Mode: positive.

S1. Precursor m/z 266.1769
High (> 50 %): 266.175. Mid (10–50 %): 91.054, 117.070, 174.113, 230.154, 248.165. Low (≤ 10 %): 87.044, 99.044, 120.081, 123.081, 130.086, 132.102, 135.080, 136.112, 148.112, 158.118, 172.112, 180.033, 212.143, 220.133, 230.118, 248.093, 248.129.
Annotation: Ion formula probably C15H24NO3+. (p = 0.79). Eluted at 0.7 min.

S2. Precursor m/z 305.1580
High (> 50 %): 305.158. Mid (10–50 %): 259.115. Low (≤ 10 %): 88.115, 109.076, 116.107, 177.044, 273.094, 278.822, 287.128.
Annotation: [M+Na]+ of C12H26O7, probably Hexaethylene glycol, OCCOCCOCCOCCOCCOCCO. Likely class: Organooxygen compounds. This ion alone may not settle the call. (p = 0.82). Eluted at 0.9 min.

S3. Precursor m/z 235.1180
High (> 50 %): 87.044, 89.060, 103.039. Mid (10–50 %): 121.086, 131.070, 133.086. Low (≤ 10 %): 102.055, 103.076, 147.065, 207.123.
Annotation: Likely formula C10H18O6 ([M+H]+, ion C10H19O6+). (p = 0.72). Eluted at 1.0 min.
Possible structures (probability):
- O=C1COCCOCCOCCOCCO1 as [M+H]+ (in silico), p=0.12
- O=C(CO)OCCOCCOCCOCCO as [M+H-H2O]+, p=0.05
- none of these, p=0.83

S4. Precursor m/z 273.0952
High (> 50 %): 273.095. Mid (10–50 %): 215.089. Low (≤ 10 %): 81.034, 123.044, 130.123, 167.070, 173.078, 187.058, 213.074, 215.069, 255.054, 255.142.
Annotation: Likely formula C10H18O7 ([M+Na]+, ion C10H18NaO7+). (p = 0.89). Eluted at 1.2 min.

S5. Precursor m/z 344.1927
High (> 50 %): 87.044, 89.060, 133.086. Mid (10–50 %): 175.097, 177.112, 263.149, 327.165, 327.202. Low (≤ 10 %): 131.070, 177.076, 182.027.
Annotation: Likely formula C13H26O9 ([M+NH4]+, ion C13H30NO9+). (p = 0.83). Eluted at 1.3 min.

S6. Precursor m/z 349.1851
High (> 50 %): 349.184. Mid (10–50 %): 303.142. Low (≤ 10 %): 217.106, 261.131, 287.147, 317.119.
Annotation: [M+Na]+ of C14H30O8, probably heptaethylene glycol, OCCOCCOCCOCCOCCOCCOCCO. Likely class: Organooxygen compounds. This ion alone may not settle the call. (p = 0.89). Eluted at 1.4 min.

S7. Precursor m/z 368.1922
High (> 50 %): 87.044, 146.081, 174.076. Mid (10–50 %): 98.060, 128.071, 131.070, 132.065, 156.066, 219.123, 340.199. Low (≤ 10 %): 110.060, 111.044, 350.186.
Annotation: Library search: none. Ranked ion formulas (unconfirmed): C15H30NO9+ 0.88. Fragments with one fitting formula: 146.081 C6H12NO3+, 132.065 C5H10NO3+, 128.071 C6H10NO2+, 98.060 C5H8NO+, 87.044 C4H7O2+. Eluted at 1.4 min.

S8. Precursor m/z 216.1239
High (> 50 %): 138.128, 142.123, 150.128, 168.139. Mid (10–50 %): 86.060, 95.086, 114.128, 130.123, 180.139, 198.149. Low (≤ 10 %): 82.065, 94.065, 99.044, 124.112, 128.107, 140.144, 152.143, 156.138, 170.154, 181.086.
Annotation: Ion formula C10H18NO4+; adduct and structure open. (p = 0.94). Eluted at 2.0 min.

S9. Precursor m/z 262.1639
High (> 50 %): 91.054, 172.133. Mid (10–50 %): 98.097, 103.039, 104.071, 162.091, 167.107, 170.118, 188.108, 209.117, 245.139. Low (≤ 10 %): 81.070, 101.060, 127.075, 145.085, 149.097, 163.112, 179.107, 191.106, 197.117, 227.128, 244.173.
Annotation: Ion formula probably C12H24NO5+. A better scan would help confirm this. (p = 0.65). Eluted at 2.1 min.

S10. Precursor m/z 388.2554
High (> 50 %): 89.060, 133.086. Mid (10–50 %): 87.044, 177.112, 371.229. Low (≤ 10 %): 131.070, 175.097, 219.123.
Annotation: [M+NH4]+ of C16H34O9, probably Octaethylene glycol, OCCOCCOCCOCCOCCOCCOCCOCCO. Likely class: Organooxygen compounds. (p = 0.71). Eluted at 2.2 min.
Possible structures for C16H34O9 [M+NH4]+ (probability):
- Octaethylene glycol, OCCOCCOCCOCCOCCOCCOCCOCCO, p=0.71
- none of these, p=0.29

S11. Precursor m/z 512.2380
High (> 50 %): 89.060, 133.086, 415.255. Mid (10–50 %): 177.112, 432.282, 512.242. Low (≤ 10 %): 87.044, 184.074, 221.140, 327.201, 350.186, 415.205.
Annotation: [M+NH4]+ of C18H38O13S, probably O=S(=O)(O)OCCOCCOCCOCCOCCOCCOCCOCCOCCO. Likely class: Organic sulfuric acids and derivatives. (p = 0.72). Eluted at 2.4 min.
Possible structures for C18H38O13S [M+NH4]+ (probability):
- O=S(=O)(O)OCCOCCOCCOCCOCCOCCOCCOCCOCCO, p=0.72
- none of these, p=0.28

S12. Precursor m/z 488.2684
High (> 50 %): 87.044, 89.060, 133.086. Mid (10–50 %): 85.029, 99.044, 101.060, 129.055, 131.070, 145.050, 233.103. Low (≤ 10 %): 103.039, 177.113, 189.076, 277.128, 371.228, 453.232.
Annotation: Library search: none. Ranked ion formulas (unconfirmed): C24H42NO7S+ 0.48. Fragments with one fitting formula: 133.086 C6H13O3+, 129.055 C6H9O3+, 89.060 C4H9O2+, 87.044 C4H7O2+, 85.029 C4H5O2+. Commonly read as 133.086 (polyethylene glycol unit), 89.060 (polyethylene glycol unit), though other structures fit. Eluted at 2.8 min.

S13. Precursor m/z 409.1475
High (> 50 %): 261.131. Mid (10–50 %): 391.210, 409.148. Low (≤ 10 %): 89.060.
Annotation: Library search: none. Ranked ion formulas (unconfirmed): C18H26NaO9+ 0.20; C24H25O4S+ 0.14. Fragments with one fitting formula: 89.060 C4H9O2+. Eluted at 3.2 min.

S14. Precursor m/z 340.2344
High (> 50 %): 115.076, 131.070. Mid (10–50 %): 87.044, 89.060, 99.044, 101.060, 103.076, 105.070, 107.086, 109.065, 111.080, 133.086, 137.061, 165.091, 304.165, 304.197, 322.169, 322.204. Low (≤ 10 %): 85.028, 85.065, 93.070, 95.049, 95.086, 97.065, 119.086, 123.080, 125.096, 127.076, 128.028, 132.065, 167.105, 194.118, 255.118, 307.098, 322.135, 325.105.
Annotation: Likely formula C15H30O7 ([M+NH4]+, ion C15H34NO7+). A better scan would help confirm this. (p = 0.77). Eluted at 3.3 min.

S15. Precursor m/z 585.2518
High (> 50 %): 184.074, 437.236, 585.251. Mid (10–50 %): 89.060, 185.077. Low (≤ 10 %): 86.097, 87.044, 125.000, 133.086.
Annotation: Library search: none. No confident formula. Fragments with one fitting formula: 133.086 C6H13O3+, 89.060 C4H9O2+, 87.044 C4H7O2+, 86.097 C5H12N+. Eluted at 3.5 min.

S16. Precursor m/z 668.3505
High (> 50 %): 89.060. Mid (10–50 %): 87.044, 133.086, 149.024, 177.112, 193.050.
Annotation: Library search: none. Ranked ion formulas (unconfirmed): C30H54NO15+ 0.64. Fragments with one fitting formula: 133.086 C6H13O3+, 89.060 C4H9O2+, 87.044 C4H7O2+. Commonly read as 133.086 (polyethylene glycol unit), 89.060 (polyethylene glycol unit), though other structures fit. Eluted at 3.6 min.

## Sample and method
Organism listed for the study: Homo sapiens
Acquired on: Q Exactive
Study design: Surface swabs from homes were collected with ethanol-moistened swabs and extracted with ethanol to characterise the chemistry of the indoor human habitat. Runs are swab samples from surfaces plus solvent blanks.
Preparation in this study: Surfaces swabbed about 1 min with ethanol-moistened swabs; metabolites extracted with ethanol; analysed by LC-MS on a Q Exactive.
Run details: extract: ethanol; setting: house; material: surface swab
Data set: Homechem LCMS data
Tags: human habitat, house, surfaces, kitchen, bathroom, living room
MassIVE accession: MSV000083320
